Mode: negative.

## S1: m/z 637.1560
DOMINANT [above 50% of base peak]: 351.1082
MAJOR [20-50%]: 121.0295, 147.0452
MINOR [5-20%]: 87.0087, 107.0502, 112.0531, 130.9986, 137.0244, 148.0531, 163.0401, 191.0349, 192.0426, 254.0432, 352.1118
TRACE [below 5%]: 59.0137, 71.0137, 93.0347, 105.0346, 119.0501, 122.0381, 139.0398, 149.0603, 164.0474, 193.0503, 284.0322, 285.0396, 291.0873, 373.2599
Ion C32H29O14-, likely [M-H]- of C32H30O14; structure open. CE 27.5.
Fragment ions: m/z 351.1082 C17H19O8-; m/z 291.0873 C15H15O6-; m/z 193.0503 C10H9O4-; m/z 191.0349 C10H7O4-; m/z 163.0401 C9H7O3-; m/z 147.0452 C9H7O2-; m/z 137.0244 C7H5O3-; m/z 130.9986 C4H3O5-; m/z 121.0295 C7H5O2-; m/z 107.0502 C7H7O-; m/z 87.0087 C3H3O3-

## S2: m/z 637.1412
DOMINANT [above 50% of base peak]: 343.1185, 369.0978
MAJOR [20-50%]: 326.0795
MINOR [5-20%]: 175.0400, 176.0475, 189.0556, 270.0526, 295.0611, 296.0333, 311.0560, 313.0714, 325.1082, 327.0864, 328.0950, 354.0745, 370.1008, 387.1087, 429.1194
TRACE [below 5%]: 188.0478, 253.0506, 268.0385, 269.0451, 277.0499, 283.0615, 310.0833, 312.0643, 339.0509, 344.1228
Ion formula probably C28H29O17-. CE 27.5.
Fragment ions: m/z 429.1194 C22H21O9-; m/z 387.1087 C20H19O8-; m/z 369.0978 C20H17O7-; m/z 343.1185 C19H19O6-; m/z 339.0509 C18H11O7-; m/z 326.0795 C18H14O6-•; m/z 325.1082 C19H17O5-; m/z 313.0714 C17H13O6-; m/z 311.0560 C17H11O6-; m/z 295.0611 C17H11O5-; m/z 283.0615 C16H11O5-; m/z 269.0451 C15H9O5-; m/z 189.0556 C11H9O3-; m/z 175.0400 C10H7O3-

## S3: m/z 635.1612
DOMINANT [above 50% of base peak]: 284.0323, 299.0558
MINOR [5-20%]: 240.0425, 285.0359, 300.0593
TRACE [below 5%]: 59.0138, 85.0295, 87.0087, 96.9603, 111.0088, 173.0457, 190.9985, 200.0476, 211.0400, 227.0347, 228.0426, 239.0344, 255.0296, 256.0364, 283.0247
[M-H]- of C29H32O16; a weak lead is COc1ccc(-c2cc(=O)c3c(O)cc(OC4OC(COC(C)=O)C(O)C(O)C4OC4OCC(O)(CO)C4O)cc3o2)cc1O or something close to it. CE 27.5.
Fragment ions: m/z 299.0558 C16H11O6-; m/z 284.0323 C15H8O6-•

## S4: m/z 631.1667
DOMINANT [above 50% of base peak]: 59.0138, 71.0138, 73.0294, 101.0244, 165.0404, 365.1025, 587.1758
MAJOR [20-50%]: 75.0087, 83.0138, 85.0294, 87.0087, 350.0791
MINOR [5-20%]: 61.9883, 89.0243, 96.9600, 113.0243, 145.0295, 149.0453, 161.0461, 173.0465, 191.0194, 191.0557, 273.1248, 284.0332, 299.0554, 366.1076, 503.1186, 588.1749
Ion formula probably C30H31O15-. CE 27.5.
Fragment ions: m/z 587.1758 C29H31O13- (CO2 lost); m/z 503.1186 C24H23O12-; m/z 365.1025 C21H17O6-; m/z 350.0791 C20H14O6-•; m/z 191.0557 C7H11O6-; m/z 191.0194 C6H7O7-; m/z 173.0465 C7H9O5-; m/z 165.0404 C5H9O6-; m/z 161.0461 C6H9O5-; m/z 149.0453 C5H9O5-; m/z 145.0295 C9H5O2-; m/z 113.0243 C5H5O3-; m/z 101.0244 C4H5O3-; m/z 89.0243 C3H5O3-; m/z 87.0087 C3H3O3-; m/z 85.0294 C4H5O2-; m/z 83.0138 C4H3O2-; m/z 75.0087 C2H3O3-; m/z 73.0294 C3H5O2-; m/z 71.0138 C3H3O2-; m/z 59.0138 C2H3O2-

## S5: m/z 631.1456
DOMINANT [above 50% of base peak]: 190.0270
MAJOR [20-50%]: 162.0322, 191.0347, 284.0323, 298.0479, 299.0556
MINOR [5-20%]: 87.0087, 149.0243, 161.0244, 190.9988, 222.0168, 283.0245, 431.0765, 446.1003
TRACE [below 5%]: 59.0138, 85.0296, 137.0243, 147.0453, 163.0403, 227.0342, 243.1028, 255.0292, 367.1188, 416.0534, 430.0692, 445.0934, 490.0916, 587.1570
Ion formula probably C33H27O13-. CE 27.5.
Fragment ions: m/z 587.1570 C32H27O11- (CO2 lost); m/z 446.1003 C25H18O8-•; m/z 445.0934 C25H17O8-; m/z 431.0765 C24H15O8-; m/z 299.0556 C16H11O6-; m/z 298.0479 C16H10O6-•; m/z 284.0323 C15H8O6-•; m/z 222.0168 C10H6O6-•; m/z 191.0347 C10H7O4-; m/z 190.0270 C10H6O4-•; m/z 162.0322 C9H6O3-•; m/z 161.0244 C9H5O3-; m/z 149.0243 C8H5O3-; m/z 147.0453 C9H7O2-; m/z 87.0087 C3H3O3-; m/z 59.0138 C2H3O2-

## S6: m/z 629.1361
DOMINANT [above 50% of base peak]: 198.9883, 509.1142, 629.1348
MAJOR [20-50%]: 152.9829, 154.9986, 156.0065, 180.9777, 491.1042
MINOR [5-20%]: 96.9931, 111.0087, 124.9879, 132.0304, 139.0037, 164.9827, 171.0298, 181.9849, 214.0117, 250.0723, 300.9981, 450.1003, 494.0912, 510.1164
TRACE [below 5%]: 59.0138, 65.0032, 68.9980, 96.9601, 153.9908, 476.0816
Ion formula probably C26H29O18-. CE 27.5.
Fragment ions: m/z 629.1348 C26H29O18- (precursor); m/z 509.1142 C19H25O16-; m/z 494.0912 C18H22O16-•; m/z 491.1042 C19H23O15-; m/z 171.0298 C7H7O5-; m/z 156.0065 C6H4O5-•; m/z 111.0087 C5H3O3-; m/z 96.9931 C4HO3-; m/z 68.9980 C3HO2-; m/z 65.0032 C4HO-; m/z 59.0138 C2H3O2-

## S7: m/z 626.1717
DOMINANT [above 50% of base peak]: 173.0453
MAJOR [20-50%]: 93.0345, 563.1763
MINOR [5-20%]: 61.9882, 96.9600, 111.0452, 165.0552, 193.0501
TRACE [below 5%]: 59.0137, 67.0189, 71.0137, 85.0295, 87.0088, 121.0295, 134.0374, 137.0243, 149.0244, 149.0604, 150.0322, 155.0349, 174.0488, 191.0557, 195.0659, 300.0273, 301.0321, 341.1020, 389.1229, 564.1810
Fragments with one fitting formula: 111.0452 C6H7O2-, 93.0345 C6H5O-. No formula scored well. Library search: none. CE 27.5.

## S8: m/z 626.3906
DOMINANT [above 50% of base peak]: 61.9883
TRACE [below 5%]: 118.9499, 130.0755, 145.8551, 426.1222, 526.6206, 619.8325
Formula candidates: C33H56NO10- (score 0.77, explains 62%). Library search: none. CE 27.5.

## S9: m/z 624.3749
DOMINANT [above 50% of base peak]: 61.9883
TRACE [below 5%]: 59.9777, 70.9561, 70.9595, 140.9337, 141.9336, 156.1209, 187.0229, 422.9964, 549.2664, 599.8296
Ion formula probably C33H54NO10-. CE 27.5.

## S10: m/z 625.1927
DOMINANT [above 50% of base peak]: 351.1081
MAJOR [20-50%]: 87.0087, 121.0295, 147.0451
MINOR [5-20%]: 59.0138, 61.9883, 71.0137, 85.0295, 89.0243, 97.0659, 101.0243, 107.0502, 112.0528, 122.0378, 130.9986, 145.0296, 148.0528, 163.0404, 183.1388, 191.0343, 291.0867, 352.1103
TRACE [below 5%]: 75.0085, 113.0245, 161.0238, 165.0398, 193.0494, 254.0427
Ion formula probably C32H33O13-. CE 27.5.
Fragment ions: m/z 351.1081 C17H19O8-; m/z 183.1388 C11H19O2-; m/z 165.0398 C5H9O6-; m/z 163.0404 C9H7O3-; m/z 161.0238 C9H5O3-; m/z 147.0451 C9H7O2-; m/z 145.0296 C9H5O2-; m/z 130.9986 C4H3O5-; m/z 121.0295 C7H5O2-; m/z 113.0245 C5H5O3-; m/z 107.0502 C7H7O-; m/z 101.0243 C4H5O3-; m/z 97.0659 C6H9O-; m/z 89.0243 C3H5O3-; m/z 87.0087 C3H3O3-; m/z 85.0295 C4H5O2-; m/z 75.0085 C2H3O3-; m/z 71.0137 C3H3O2-; m/z 59.0138 C2H3O2-

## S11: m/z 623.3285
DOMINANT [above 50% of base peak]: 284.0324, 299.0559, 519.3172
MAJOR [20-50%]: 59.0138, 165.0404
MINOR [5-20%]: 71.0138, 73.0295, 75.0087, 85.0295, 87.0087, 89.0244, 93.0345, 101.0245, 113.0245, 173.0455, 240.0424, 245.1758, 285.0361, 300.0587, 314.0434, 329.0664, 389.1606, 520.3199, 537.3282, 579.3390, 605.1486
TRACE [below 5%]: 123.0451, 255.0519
Ion formula probably C29H51O14-. CE 27.5.
Fragment ions: m/z 579.3390 C28H51O12- (CO2 lost); m/z 537.3282 C26H49O11- (C3H2O3 lost); m/z 519.3172 C26H47O10-; m/z 329.0664 C17H13O7-; m/z 299.0559 C16H11O6-; m/z 284.0324 C15H8O6-•; m/z 255.0519 C11H11O7-; m/z 245.1758 C13H25O4-; m/z 173.0455 C7H9O5-; m/z 165.0404 C5H9O6-; m/z 123.0451 C7H7O2-; m/z 113.0245 C5H5O3-; m/z 101.0245 C4H5O3-; m/z 93.0345 C6H5O-; m/z 89.0244 C3H5O3-; m/z 87.0087 C3H3O3-; m/z 85.0295 C4H5O2-; m/z 75.0087 C2H3O3-; m/z 73.0295 C3H5O2-; m/z 71.0138 C3H3O2-; m/z 59.0138 C2H3O2-

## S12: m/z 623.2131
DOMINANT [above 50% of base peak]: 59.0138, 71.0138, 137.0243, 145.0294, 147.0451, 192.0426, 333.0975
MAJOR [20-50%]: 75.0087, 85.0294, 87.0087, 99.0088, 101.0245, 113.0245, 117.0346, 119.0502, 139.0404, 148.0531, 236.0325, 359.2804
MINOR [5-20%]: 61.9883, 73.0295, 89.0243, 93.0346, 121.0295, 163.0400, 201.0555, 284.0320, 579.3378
Formula candidates: C33H35O12- (score 0.78, explains 92%). If C33H35O12-: fragments: 333.0975 C17H17O7-, 201.0555 C12H9O3-, 163.0400 C9H7O3-, 147.0451 C9H7O2-, 145.0294 C9H5O2-, 139.0404 C7H7O3-, 137.0243 C7H5O3-, 121.0295 C7H5O2-, 119.0502 C8H7O-, 117.0346 C8H5O-, 113.0245 C5H5O3-, 101.0245 C4H5O3-, 99.0088 C4H3O3-, 93.0346 C6H5O-, 89.0243 C3H5O3-, 87.0087 C3H3O3-, 85.0294 C4H5O2-, 75.0087 C2H3O3-, 73.0295 C3H5O2-, 71.0138 C3H3O2-, 59.0138 C2H3O2-. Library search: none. CE 27.5.

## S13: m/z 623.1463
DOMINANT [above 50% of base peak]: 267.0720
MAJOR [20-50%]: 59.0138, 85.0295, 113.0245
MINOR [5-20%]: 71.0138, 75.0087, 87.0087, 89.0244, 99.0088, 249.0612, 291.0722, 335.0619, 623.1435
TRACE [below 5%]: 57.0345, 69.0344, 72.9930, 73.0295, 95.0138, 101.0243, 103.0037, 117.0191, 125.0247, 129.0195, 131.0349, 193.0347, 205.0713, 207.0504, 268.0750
Ion formula probably C24H31O19-. CE 27.5.
Fragment ions: m/z 623.1435 C24H31O19- (precursor); m/z 335.0619 C12H15O11-; m/z 291.0722 C11H15O9-; m/z 267.0720 C9H15O9-; m/z 249.0612 C9H13O8-; m/z 113.0245 C5H5O3-; m/z 99.0088 C4H3O3-; m/z 95.0138 C5H3O2-; m/z 89.0244 C3H5O3-; m/z 87.0087 C3H3O3-; m/z 85.0295 C4H5O2-; m/z 75.0087 C2H3O3-; m/z 71.0138 C3H3O2-; m/z 59.0138 C2H3O2-

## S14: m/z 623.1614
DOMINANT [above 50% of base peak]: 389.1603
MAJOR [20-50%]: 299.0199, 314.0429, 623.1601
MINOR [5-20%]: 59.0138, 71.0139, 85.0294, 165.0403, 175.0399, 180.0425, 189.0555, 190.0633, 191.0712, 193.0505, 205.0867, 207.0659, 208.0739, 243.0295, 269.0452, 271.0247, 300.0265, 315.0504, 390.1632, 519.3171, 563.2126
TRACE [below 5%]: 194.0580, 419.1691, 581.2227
[M-H]- of C28H32O16; probably Isorhamnetin 3-O-neohesperidoside, COc1cc(-c2oc3cc(O)cc(O)c3c(=O)c2OC2OC(CO)C(O)C(O)C2OC2OC(C)C(O)C(O)C2O)ccc1O or a near isomer. CE 27.5.
Fragment ions: m/z 623.1601 C28H31O16- (precursor); m/z 389.1603 C21H25O7-; m/z 315.0504 C16H11O7-; m/z 314.0429 C16H10O7-•; m/z 269.0452 C15H9O5-; m/z 243.0295 C13H7O5-; m/z 208.0739 C11H12O4-•; m/z 207.0659 C11H11O4-; m/z 205.0867 C12H13O3-; m/z 193.0505 C10H9O4-; m/z 191.0712 C11H11O3-; m/z 190.0633 C11H10O3-•; m/z 189.0555 C11H9O3-; m/z 175.0399 C10H7O3-; m/z 165.0403 C5H9O6-; m/z 85.0294 C4H5O2-; m/z 71.0139 C3H3O2-; m/z 59.0138 C2H3O2-
Structure candidates for C28H32O16 [M-H]-, most likely first: Isorhamnetin 3-O-neohesperidoside, COc1cc(-c2oc3cc(O)cc(O)c3c(=O)c2OC2OC(CO)C(O)C(O)C2OC2OC(C)C(O)C(O)C2O)ccc1O (0.08); COc1cc(-c2oc3cc(O)cc(O)c3c(=O)c2OC2OC(CO)C(OC3OC(C)C(O)C(O)C3O)C(O)C2O)ccc1O (0.03); other (0.89)

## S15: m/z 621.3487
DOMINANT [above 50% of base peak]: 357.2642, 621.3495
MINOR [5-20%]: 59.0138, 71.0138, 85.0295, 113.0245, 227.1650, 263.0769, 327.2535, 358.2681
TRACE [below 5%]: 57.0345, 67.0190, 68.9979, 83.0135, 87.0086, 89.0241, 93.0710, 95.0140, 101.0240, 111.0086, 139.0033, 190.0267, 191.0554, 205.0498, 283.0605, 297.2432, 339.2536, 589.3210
Ion formula probably C30H53O13-. CE 27.5.
Fragment ions: m/z 621.3495 C30H53O13- (precursor); m/z 357.2642 C20H37O5-; m/z 327.2535 C19H35O4-; m/z 263.0769 C10H15O8-; m/z 227.1650 C13H23O3-; m/z 113.0245 C5H5O3-; m/z 93.0710 C7H9-; m/z 87.0086 C3H3O3-; m/z 85.0295 C4H5O2-; m/z 71.0138 C3H3O2-; m/z 59.0138 C2H3O2-

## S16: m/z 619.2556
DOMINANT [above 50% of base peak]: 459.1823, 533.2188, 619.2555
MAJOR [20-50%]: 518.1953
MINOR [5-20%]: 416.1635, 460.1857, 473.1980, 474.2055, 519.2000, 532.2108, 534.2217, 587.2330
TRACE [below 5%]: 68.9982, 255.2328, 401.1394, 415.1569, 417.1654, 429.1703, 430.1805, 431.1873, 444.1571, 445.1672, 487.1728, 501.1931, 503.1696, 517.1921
Neutral losses: C6H10O4 to 473.1980. Formula candidates: C27H43N2O12S- (score 0.12, explains 96%). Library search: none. CE 27.5.

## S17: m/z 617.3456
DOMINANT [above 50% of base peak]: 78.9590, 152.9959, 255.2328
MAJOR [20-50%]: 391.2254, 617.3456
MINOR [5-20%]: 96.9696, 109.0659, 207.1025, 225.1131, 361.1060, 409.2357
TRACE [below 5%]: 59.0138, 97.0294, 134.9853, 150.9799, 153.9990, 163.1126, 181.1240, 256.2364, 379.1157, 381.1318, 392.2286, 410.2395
Tentatively the lipid PA 28:3;O2 (C31H55O10P, [M-H]-). CE 27.5.
Fragment ions: m/z 617.3456 C31H54O10P- (precursor); m/z 409.2357 C19H38O7P-; m/z 391.2254 C19H36O6P-; m/z 361.1060 C15H22O8P-; m/z 255.2328 C16H31O2-; m/z 225.1131 C12H17O4-; m/z 207.1025 C12H15O3-; m/z 152.9959 C3H6O5P-; m/z 109.0659 C7H9O-; m/z 96.9696 H2O4P-; m/z 78.9590 O3P-

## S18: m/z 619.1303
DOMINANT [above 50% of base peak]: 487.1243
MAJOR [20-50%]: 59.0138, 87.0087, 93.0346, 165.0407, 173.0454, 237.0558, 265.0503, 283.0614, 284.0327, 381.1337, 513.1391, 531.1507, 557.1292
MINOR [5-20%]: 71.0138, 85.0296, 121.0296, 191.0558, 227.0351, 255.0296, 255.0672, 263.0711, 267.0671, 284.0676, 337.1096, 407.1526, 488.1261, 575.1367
Ion formula probably C28H27O16-. CE 27.5.
Fragment ions: m/z 557.1292 C27H25O13- (CH2O3 lost); m/z 531.1507 C26H27O12- (C2O4 lost); m/z 487.1243 C24H23O11-; m/z 381.1337 C22H21O6-; m/z 337.1096 C20H17O5-; m/z 284.0327 C15H8O6-•; m/z 283.0614 C16H11O5-; m/z 267.0671 C16H11O4-; m/z 265.0503 C16H9O4-; m/z 263.0711 C17H11O3-; m/z 255.0672 C15H11O4-; m/z 237.0558 C15H9O3-; m/z 227.0351 C13H7O4-; m/z 191.0558 C7H11O6-; m/z 173.0454 C7H9O5-; m/z 165.0407 C5H9O6-; m/z 121.0296 C7H5O2-; m/z 93.0346 C6H5O-; m/z 87.0087 C3H3O3-; m/z 85.0296 C4H5O2-; m/z 71.0138 C3H3O2-; m/z 59.0138 C2H3O2-

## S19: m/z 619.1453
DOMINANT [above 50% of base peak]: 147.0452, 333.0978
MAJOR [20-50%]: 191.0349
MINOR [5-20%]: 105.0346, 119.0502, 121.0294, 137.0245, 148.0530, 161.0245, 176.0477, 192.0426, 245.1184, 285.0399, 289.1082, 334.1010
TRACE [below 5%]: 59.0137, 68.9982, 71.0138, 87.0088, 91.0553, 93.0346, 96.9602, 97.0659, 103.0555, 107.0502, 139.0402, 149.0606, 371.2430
Ion formula probably C32H27O13-. CE 27.5.
Fragment ions: m/z 333.0978 C17H17O7-; m/z 289.1082 C16H17O5-; m/z 245.1184 C15H17O3-; m/z 192.0426 C10H8O4-•; m/z 191.0349 C10H7O4-; m/z 161.0245 C9H5O3-; m/z 148.0530 C9H8O2-•; m/z 147.0452 C9H7O2-; m/z 137.0245 C7H5O3-; m/z 121.0294 C7H5O2-; m/z 119.0502 C8H7O-; m/z 105.0346 C7H5O-; m/z 103.0555 C8H7-; m/z 91.0553 C7H7-; m/z 59.0137 C2H3O2-
